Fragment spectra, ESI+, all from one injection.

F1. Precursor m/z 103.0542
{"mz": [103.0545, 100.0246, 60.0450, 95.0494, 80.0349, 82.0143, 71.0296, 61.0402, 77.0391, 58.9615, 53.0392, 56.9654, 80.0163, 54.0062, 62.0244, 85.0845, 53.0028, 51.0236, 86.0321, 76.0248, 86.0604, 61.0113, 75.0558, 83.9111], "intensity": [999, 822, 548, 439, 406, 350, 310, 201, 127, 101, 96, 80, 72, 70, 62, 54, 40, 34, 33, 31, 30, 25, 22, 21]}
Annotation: Best ion formula, uncertain: C8H7+. This spectrum alone may not be enough to confirm it. Much of the strong signal is not assigned to this ion. RT = 290 s

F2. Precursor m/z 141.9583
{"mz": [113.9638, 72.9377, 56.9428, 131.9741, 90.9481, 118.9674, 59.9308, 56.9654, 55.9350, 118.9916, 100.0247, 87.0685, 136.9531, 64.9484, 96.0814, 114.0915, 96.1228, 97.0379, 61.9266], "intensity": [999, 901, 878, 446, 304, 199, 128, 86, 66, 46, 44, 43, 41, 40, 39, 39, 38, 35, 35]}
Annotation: Likely inorganic or metal-containing ion. RT = 290 s

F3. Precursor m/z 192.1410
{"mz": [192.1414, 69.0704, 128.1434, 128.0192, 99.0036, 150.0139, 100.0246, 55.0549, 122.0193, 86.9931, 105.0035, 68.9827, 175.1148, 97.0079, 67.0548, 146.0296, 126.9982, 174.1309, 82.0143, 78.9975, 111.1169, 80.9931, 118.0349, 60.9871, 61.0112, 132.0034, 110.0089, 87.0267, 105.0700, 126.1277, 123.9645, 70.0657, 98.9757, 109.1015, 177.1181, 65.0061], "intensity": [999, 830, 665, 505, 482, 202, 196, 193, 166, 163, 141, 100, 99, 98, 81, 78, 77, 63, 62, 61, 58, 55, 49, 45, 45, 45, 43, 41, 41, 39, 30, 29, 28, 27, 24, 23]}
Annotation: C9H22NOS+; most likely C9H21NOS as [M+H]+. No structure assigned. RT = 291 s

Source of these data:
Organism or sample type: Arabidopsis thaliana
Instrument: Q Exactive
Sample: time: 1 h after wounding; material: leaves; treatment: wounding; setting: ambient light; method: C18 reverse phase, positive ESI, Q Exactive; genotype: wild type (Col); extract: methanol-water (1:1)
Title: Athaliana WT mutant 0-6h positive mode
Accession: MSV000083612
